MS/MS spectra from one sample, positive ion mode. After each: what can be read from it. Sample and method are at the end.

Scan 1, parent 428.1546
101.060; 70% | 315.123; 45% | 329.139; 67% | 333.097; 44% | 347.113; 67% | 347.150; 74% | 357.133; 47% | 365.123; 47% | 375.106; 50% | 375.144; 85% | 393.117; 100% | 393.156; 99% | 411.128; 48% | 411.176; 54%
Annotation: C19H26NO10+; most likely C19H22O10 as [M+NH4]+. No structure assigned. tR 259 s.
Peak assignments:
- 365.123 C18H21O8+
- 347.113 C18H19O7+
- 333.097 C17H17O7+
- 315.123 C18H19O5+
- 101.060 C5H9O2+

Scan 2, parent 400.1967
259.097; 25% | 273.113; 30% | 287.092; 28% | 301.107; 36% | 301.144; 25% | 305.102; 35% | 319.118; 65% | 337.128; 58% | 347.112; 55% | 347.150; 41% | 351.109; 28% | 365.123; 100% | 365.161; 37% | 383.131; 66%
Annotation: C19H30NO8+; most likely C19H26O8 as [M+NH4]+. No structure assigned. tR 251 s.
Peak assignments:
- 365.161 C19H25O7+
- 347.150 C19H23O6+
- 337.128 C17H21O7+
- 319.118 C17H19O6+
- 305.102 C16H17O6+
- 301.144 C18H21O4+
- 301.107 C17H17O5+
- 287.092 C16H15O5+
- 273.113 C16H17O4+

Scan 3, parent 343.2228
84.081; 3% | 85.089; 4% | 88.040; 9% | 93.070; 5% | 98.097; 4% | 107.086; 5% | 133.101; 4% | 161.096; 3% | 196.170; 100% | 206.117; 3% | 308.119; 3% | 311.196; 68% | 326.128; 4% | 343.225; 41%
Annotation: Formula candidates: C17H31N2O5+ (score 0.58, explains 74%). The first would be C17H30N2O5 as [M+H]+. Under C17H31N2O5+: fragment formulas: 311.196 C16H27N2O4+, 196.170 C12H22NO+, 107.086 C8H11+, 93.070 C7H9+, 88.040 C3H6NO2+. tR 252 s.

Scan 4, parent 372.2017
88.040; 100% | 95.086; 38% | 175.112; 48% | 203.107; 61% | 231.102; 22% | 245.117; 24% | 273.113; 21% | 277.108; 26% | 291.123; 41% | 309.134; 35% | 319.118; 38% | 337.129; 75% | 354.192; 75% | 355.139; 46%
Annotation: C18H30NO7+; most likely C18H29NO7 as [M+H]+. No structure assigned. tR 260 s.
Peak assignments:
- 354.192 C18H28NO6+
- 309.134 C16H21O6+
- 291.123 C16H19O5+
- 277.108 C15H17O5+
- 273.113 C16H17O4+
- 245.117 C15H17O3+
- 203.107 C13H15O2+
- 175.112 C12H15O+
- 95.086 C7H11+
- 88.040 C3H6NO2+

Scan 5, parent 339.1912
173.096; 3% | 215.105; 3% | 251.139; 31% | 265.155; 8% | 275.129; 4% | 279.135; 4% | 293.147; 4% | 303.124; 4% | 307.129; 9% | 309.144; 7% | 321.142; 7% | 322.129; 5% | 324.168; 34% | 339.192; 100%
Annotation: Tentative composition C17H27N2O5+. A better scan would help confirm this. tR 248 s.
Peak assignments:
- 339.192 C17H27N2O5+ (precursor)
- 324.168 C16H24N2O5+•
- 309.144 C15H21N2O5+
- 279.135 C14H19N2O4+
- 275.129 C16H19O4+
- 265.155 C14H21N2O3+
- 251.139 C13H19N2O3+
- 173.096 C12H13O+

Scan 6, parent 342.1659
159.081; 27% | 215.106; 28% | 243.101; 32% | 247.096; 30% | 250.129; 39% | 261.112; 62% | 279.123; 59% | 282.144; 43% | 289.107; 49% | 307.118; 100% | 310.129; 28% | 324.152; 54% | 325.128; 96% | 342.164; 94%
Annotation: Formula candidates: C15H24N3O6+ (score 0.89, explains 85%). The first would be C15H23N3O6 as [M+H]+. Under C15H24N3O6+: fragments: 250.129 C10H20NO6+, 159.081 C11H11O+. tR 245 s.

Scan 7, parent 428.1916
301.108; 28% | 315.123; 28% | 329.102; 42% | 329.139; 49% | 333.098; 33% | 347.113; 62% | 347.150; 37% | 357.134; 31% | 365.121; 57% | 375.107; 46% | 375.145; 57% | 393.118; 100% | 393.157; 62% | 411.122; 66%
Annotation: C20H30NO9+; most likely C20H26O9 as [M+NH4]+. No structure assigned. tR 233 s.
Peak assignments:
- 393.157 C20H25O8+
- 375.145 C20H23O7+
- 357.134 C20H21O6+
- 347.150 C19H23O6+
- 347.113 C18H19O7+
- 333.098 C17H17O7+
- 329.139 C19H21O5+
- 329.102 C18H17O6+
- 315.123 C18H19O5+
- 301.108 C17H17O5+

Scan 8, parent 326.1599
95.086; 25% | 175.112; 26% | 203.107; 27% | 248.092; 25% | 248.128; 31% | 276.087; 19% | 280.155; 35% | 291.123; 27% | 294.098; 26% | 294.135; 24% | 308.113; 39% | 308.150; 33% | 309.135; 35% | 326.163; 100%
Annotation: Precursor loses NH3 to 309.135, H2O to 308.150, H2O + NH3 to 291.123, CH2O2 to 280.155. Small ions: 95.086 C7H11+. tR 256 s.

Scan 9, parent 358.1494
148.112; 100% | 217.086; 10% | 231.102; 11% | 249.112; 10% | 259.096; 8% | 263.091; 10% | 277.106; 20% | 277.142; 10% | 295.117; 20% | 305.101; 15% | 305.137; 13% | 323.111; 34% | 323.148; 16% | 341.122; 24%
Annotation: The ion is C16H24NO8+. tR 250 s.

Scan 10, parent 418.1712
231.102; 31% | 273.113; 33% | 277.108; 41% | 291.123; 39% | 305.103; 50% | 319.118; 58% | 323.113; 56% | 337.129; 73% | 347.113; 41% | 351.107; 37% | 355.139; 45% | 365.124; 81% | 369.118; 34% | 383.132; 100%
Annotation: C18H28NO10+; most likely C18H24O10 as [M+NH4]+. No structure assigned. tR 255 s.
Peak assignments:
- 369.118 C17H21O9+
- 365.124 C18H21O8+
- 355.139 C17H23O8+
- 351.107 C17H19O8+
- 347.113 C18H19O7+
- 337.129 C17H21O7+
- 323.113 C16H19O7+
- 319.118 C17H19O6+
- 305.103 C16H17O6+
- 291.123 C16H19O5+
- 277.108 C15H17O5+
- 273.113 C16H17O4+

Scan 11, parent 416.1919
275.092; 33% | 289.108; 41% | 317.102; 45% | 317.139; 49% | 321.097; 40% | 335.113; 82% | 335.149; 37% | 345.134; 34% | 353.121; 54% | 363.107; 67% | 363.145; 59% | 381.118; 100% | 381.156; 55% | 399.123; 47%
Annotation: C19H30NO9+; most likely C19H26O9 as [M+NH4]+. No structure assigned. tR 236 s.
Peak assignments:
- 381.156 C19H25O8+
- 363.145 C19H23O7+
- 345.134 C19H21O6+
- 335.149 C18H23O6+
- 335.113 C17H19O7+
- 321.097 C16H17O7+
- 317.139 C18H21O5+
- 317.102 C17H17O6+
- 289.108 C16H17O5+

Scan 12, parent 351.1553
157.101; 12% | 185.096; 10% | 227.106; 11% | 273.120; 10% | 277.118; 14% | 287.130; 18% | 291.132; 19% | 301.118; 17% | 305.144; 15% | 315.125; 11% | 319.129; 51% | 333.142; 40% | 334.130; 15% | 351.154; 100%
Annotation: Tentative composition C17H23N2O6+. tR 241 s.
Peak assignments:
- 351.154 C17H23N2O6+ (precursor)
- 334.130 C17H20NO6+
- 319.129 C16H19N2O5+
- 301.118 C16H17N2O4+
- 277.118 C14H17N2O4+
- 185.096 C13H13O+
- 157.101 C12H13+

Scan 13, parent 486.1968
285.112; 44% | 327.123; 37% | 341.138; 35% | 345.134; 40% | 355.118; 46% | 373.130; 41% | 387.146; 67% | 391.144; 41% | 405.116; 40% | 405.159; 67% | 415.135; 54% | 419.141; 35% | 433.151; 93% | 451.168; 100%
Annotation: C22H32NO11+; most likely C22H28O11 as [M+NH4]+. No structure assigned. tR 259 s.

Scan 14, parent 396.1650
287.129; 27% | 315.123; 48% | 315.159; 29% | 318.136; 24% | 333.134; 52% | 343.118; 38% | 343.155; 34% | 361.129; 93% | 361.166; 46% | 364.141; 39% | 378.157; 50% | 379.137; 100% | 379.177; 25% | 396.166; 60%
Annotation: The ion is C19H26NO8+. tR 277 s.
Peak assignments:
- 396.166 C19H26NO8+ (precursor)
- 378.157 C19H24NO7+
- 364.141 C18H22NO7+
- 361.129 C19H21O7+
- 343.118 C19H19O6+
- 333.134 C18H21O6+
- 315.123 C18H19O5+
- 287.129 C17H19O4+

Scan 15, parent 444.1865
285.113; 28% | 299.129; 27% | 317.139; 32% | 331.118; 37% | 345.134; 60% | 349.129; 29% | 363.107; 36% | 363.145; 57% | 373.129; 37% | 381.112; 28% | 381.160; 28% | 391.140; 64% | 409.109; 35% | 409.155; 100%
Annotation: The ion is C20H30NO10+. tR 246 s.
Peak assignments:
- 391.140 C20H23O8+
- 373.129 C20H21O7+
- 363.145 C19H23O7+
- 363.107 C18H19O8+
- 349.129 C18H21O7+
- 345.134 C19H21O6+
- 331.118 C18H19O6+
- 317.139 C18H21O5+
- 299.129 C18H19O4+
- 285.113 C17H17O4+

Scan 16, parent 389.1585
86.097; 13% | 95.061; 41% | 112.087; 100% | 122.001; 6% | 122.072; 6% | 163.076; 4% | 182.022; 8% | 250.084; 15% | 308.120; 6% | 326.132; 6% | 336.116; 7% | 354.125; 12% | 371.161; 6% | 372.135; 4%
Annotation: Small ions: 122.072 C6H8N3+, 112.087 C5H10N3+, 95.061 C5H7N2+, 86.097 C5H12N+. tR 230 s.

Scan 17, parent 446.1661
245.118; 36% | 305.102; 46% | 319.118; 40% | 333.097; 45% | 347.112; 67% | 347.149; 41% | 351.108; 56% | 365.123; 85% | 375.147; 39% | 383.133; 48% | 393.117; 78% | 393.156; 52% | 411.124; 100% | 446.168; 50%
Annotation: C19H28NO11+; most likely C19H24O11 as [M+NH4]+. No structure assigned. tR 238 s.

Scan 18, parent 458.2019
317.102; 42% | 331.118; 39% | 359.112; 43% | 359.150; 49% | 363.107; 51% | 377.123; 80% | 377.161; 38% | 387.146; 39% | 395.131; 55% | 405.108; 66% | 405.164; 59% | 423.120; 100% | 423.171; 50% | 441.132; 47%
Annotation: Tentative composition C21H32NO10+. tR 249 s.
Peak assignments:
- 405.164 C17H27NO10+•
- 387.146 C21H23O7+
- 377.161 C20H25O7+
- 377.123 C19H21O8+
- 363.107 C18H19O8+
- 359.150 C20H23O6+
- 359.112 C19H19O7+
- 331.118 C18H19O6+

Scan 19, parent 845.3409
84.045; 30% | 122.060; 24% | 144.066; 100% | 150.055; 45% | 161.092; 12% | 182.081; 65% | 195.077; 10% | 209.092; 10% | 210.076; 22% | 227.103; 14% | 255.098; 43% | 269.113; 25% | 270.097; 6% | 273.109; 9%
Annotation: Small ions: 161.092 C6H13N2O3+, 144.066 C6H10NO3+, 84.045 C4H6NO+. Commonly read as 84.045 (glutamate or glutamine fragment), though other structures fit. tR 262 s.

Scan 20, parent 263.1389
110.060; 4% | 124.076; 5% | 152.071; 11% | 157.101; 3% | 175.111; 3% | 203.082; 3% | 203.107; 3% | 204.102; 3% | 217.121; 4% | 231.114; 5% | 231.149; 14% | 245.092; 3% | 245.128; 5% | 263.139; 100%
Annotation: Tentative composition C14H19N2O3+. A better scan would help confirm this. tR 276 s.
Peak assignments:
- 263.139 C14H19N2O3+ (precursor)
- 231.114 C13H15N2O2+
- 204.102 C12H14NO2+
- 203.107 C13H15O2+
- 203.082 C11H11N2O2+
- 175.111 C12H15O+
- 157.101 C12H13+
- 152.071 C8H10NO2+
- 124.076 C7H10NO+
- 110.060 C6H8NO+

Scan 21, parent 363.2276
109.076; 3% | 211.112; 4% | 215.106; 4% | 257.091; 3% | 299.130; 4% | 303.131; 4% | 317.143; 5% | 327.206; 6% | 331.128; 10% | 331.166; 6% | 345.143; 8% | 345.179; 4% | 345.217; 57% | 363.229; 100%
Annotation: The ion is C20H31N2O4+. A better scan would help confirm this. tR 271 s.
Peak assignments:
- 363.229 C20H31N2O4+ (precursor)
- 345.217 C20H29N2O3+
- 109.076 C6H9N2+

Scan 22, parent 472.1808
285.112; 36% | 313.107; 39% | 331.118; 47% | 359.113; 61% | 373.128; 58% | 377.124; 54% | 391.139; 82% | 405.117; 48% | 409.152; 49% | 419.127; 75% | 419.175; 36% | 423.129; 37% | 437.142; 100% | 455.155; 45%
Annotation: The ion is C21H30NO11+. tR 265 s.
Peak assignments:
- 455.155 C21H27O11+
- 423.129 C20H23O10+
- 409.152 C20H25O9+
- 391.139 C20H23O8+
- 377.124 C19H21O8+
- 373.128 C20H21O7+
- 359.113 C19H19O7+
- 331.118 C18H19O6+
- 313.107 C18H17O5+

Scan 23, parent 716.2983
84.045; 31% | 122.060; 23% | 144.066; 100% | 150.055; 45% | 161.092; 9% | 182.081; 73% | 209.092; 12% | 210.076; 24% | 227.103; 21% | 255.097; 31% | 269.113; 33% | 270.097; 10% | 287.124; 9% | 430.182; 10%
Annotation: Tentative composition C30H46N5O15+. tR 270 s.
Peak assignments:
- 430.182 C18H28N3O9+
- 287.124 C12H19N2O6+
- 270.097 C12H16NO6+
- 269.113 C12H17N2O5+
- 255.097 C11H15N2O5+
- 227.103 C10H15N2O4+
- 210.076 C10H12NO4+
- 209.092 C10H13N2O3+
- 182.081 C9H12NO3+
- 161.092 C6H13N2O3+
- 150.055 C8H8NO2+
- 144.066 C6H10NO3+
- 122.060 C7H8NO+
- 84.045 C4H6NO+

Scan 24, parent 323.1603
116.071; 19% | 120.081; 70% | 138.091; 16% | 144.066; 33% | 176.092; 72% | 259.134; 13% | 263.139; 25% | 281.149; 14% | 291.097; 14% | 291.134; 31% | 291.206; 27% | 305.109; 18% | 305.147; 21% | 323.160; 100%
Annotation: Tentative composition C16H23N2O5+. A better scan would help confirm this. tR 257 s.
Peak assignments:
- 323.160 C16H23N2O5+ (precursor)
- 291.134 C15H19N2O4+
- 281.149 C14H21N2O4+
- 176.092 C7H14NO4+
- 144.066 C6H10NO3+
- 138.091 C8H12NO+
- 120.081 C8H10N+
- 116.071 C5H10NO2+

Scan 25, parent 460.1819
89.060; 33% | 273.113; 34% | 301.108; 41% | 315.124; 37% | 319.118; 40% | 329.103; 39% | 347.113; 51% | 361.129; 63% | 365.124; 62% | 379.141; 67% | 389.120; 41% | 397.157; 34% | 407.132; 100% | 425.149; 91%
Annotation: C20H30NO11+; most likely C20H26O11 as [M+NH4]+. No structure assigned. tR 232 s.
Peak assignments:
- 379.141 C19H23O8+
- 365.124 C18H21O8+
- 361.129 C19H21O7+
- 347.113 C18H19O7+
- 329.103 C18H17O6+
- 319.118 C17H19O6+
- 315.124 C18H19O5+
- 301.108 C17H17O5+
- 89.060 C4H9O2+

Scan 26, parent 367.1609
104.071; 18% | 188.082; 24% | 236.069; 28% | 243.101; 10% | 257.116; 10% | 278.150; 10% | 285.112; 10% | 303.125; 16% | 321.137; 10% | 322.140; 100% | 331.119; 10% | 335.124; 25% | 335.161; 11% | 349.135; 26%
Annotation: Tentative composition C16H23N4O6+. A better scan would help confirm this. tR 258 s.
Peak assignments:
- 322.140 C15H20N3O5+
- 278.150 C14H20N3O3+
- 257.116 C14H15N3O2+•
- 236.069 C12H12O5+•
- 188.082 C10H10N3O+
- 104.071 C4H10NO2+

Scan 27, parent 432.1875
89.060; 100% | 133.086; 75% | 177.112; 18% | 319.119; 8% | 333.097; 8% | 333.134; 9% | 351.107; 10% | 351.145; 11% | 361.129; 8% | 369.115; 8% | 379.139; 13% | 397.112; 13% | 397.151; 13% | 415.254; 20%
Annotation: Tentative composition C19H30NO10+. A better scan would help confirm this. tR 232 s.
Peak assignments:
- 397.151 C19H25O9+
- 379.139 C19H23O8+
- 361.129 C19H21O7+
- 351.145 C18H23O7+
- 351.107 C17H19O8+
- 333.134 C18H21O6+
- 333.097 C17H17O7+
- 319.119 C17H19O6+
- 177.112 C8H17O4+
- 133.086 C6H13O3+
- 89.060 C4H9O2+

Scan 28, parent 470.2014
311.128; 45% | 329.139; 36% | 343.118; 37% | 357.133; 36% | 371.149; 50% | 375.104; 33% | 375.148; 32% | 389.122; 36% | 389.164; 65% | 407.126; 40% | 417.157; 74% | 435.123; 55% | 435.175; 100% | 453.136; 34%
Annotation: The ion is C22H32NO10+. tR 278 s.

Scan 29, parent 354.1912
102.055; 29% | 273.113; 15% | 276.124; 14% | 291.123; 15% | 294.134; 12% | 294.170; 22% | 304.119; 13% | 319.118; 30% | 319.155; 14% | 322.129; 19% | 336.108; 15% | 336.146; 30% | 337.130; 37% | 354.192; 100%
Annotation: Tentative composition C18H28NO6+. tR 250 s.
Peak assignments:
- 354.192 C18H28NO6+ (precursor)
- 319.155 C18H23O5+
- 294.170 C16H24NO4+
- 294.134 C15H20NO5+
- 291.123 C16H19O5+
- 276.124 C15H18NO4+
- 273.113 C16H17O4+
- 102.055 C4H8NO2+

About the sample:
Source given for the study: environmental samples
Mass spectrometer: Q Exactive
Preparation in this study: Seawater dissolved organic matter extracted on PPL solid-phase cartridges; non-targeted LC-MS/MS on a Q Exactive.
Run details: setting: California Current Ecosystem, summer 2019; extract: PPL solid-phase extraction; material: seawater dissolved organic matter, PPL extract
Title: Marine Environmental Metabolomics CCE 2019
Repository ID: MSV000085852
